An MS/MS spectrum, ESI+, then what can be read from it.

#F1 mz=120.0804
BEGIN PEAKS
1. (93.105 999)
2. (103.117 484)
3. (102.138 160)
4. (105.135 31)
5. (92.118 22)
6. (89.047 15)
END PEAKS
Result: Tentative composition C8H10N+. This scan alone may not settle the call. Much of the strong signal is not assigned to this ion. It comes off at 496 s.

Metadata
Sample origin: Homo sapiens
MS platform: LTQ Orbitrap Velos (Thermo Scientific)
Preparation in this study: Plasma extraction, reverse phase LC-MS on LTQ Orbitrap Velos, positive electrospray ionization, two analytical batches with pooled QC injections.
Sample: material: maternal plasma
Title: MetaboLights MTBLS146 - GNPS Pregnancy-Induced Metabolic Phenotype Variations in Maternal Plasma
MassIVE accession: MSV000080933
